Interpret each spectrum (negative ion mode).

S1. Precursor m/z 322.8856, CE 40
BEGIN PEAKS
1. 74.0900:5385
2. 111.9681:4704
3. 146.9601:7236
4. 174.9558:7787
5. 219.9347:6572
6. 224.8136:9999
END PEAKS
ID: Likely inorganic or metal-containing ion. (p = 0.65) The spectrum may be mixed. Observed at 4.3 min.

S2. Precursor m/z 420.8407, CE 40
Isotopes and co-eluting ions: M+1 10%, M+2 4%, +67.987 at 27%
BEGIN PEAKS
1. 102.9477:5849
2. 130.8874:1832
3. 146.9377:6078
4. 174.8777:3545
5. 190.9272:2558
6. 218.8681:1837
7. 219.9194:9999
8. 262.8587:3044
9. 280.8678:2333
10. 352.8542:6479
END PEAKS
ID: Likely inorganic or metal-containing ion. (p = 0.80). Observed at 4.3 min.

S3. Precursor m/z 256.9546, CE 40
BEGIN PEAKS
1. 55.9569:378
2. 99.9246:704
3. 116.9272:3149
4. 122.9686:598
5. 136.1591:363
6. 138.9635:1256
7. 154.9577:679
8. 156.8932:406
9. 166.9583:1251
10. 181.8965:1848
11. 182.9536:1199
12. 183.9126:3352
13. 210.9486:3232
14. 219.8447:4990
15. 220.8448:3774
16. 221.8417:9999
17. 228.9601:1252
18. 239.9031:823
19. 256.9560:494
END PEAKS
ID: Likely inorganic or metal-containing ion. (p = 0.80). Observed at 4.3 min.

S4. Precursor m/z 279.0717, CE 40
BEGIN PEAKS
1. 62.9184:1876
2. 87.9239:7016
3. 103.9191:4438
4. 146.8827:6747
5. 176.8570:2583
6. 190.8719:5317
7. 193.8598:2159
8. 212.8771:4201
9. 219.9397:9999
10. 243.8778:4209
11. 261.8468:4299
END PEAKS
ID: Likely inorganic or metal-containing ion. (p = 0.80) The spectrum may be mixed. Observed at 4.3 min.

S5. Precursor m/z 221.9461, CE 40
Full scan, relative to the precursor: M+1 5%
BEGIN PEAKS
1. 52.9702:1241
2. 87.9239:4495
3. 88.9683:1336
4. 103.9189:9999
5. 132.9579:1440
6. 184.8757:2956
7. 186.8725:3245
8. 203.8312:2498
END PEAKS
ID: Likely inorganic or metal-containing ion. (p = 0.80). Observed at 4.3 min.

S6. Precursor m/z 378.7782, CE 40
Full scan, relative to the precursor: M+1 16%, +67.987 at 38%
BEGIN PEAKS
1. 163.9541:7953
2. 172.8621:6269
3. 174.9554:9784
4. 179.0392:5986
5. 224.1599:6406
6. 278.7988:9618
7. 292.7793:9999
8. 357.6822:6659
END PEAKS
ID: Likely inorganic or metal-containing ion. (p = 0.65). Observed at 4.3 min.

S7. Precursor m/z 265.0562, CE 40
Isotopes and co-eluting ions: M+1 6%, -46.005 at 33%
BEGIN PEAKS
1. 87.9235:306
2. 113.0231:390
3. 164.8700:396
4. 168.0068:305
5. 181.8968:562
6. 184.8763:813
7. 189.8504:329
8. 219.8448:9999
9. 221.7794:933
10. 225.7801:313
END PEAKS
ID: Likely inorganic or metal-containing ion. (p = 0.80). Observed at 4.3 min.

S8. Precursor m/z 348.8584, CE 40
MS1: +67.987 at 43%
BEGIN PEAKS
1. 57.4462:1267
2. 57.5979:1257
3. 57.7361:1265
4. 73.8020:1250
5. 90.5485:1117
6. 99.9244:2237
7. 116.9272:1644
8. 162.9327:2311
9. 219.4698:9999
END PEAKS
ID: Likely inorganic or metal-containing ion. A better scan would help confirm this. (p = 0.78). Observed at 4.3 min.

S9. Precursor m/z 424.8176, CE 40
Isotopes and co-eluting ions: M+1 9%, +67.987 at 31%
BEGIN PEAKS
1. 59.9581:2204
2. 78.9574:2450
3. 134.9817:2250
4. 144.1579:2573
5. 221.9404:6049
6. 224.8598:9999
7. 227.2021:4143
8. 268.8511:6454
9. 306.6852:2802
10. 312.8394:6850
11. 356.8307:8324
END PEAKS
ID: Likely inorganic or metal-containing ion. (p = 0.80). Observed at 4.3 min.

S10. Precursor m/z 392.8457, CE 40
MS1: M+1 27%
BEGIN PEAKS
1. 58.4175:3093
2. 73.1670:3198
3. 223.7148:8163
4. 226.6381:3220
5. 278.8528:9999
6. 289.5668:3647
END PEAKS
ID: Likely inorganic or metal-containing ion. A better scan would help confirm this. (p = 0.78). Observed at 4.3 min.

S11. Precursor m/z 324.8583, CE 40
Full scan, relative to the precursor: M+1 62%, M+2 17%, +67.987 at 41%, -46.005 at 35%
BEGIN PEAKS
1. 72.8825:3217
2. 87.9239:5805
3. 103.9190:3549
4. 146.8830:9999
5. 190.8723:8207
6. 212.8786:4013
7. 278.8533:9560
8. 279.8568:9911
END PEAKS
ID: Likely inorganic or metal-containing ion. (p = 0.80). Observed at 4.3 min.

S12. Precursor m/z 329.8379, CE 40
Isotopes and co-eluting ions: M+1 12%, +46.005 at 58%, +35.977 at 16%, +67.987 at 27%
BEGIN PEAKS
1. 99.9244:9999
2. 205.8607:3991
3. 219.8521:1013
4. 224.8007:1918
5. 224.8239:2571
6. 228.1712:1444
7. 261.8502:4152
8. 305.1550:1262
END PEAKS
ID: Likely inorganic or metal-containing ion. (p = 0.80). Observed at 4.3 min.

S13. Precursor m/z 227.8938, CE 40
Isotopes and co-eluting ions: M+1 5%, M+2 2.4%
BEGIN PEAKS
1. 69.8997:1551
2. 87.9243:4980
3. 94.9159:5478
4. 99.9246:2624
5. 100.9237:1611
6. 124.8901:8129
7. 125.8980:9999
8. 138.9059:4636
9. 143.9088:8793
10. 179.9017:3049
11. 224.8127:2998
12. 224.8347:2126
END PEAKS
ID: Likely inorganic or metal-containing ion. (p = 0.80). Observed at 4.3 min.

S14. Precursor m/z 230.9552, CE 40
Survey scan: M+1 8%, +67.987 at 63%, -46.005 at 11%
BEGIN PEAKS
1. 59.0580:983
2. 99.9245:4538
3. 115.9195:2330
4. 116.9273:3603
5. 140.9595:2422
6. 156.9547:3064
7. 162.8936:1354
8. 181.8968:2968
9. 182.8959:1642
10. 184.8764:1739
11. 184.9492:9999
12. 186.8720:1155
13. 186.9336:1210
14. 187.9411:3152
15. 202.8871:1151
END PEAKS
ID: Likely inorganic or metal-containing ion. (p = 0.80). Observed at 4.3 min.

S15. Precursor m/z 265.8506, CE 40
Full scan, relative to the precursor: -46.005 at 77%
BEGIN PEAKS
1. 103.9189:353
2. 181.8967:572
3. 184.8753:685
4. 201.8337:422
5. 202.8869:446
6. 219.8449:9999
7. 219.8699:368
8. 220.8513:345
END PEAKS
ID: Likely inorganic or metal-containing ion. (p = 0.80). Observed at 4.3 min.

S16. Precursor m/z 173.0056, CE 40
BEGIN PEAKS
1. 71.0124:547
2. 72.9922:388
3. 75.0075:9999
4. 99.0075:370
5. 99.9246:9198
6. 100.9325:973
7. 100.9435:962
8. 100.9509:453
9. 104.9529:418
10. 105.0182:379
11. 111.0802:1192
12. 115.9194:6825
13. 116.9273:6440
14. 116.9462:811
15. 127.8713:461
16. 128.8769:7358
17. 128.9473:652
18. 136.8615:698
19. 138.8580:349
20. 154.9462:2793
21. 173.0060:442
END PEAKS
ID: Likely inorganic or metal-containing ion. (p = 0.80) The spectrum may be mixed. Observed at 4.3 min.

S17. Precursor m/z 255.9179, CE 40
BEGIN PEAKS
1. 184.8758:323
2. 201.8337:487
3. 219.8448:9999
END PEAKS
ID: Likely inorganic or metal-containing ion. (p = 0.80) The spectrum may be mixed. Observed at 4.3 min.

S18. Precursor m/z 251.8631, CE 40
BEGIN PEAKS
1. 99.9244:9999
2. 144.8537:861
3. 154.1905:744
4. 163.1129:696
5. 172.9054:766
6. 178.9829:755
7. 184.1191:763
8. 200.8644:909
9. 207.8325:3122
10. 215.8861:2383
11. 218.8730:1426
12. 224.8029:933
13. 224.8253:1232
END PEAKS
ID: Likely inorganic or metal-containing ion. (p = 0.80) The spectrum may be mixed. Observed at 4.3 min.

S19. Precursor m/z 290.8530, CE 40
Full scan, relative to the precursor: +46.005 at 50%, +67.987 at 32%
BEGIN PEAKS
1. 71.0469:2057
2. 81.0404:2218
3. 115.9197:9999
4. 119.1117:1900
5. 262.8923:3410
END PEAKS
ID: Likely inorganic or metal-containing ion. A better scan would help confirm this. (p = 0.78). Observed at 4.3 min.

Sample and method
Source: Edwardsiella tarda
Mass spectrometer: Agilent 6470A
Run details: time: 5 h; medium: M9 minimal medium; treatment: exogenous L-arginine; strain: ATCC 15947; material: Bacterial cells; sample source: Wild-type
Title: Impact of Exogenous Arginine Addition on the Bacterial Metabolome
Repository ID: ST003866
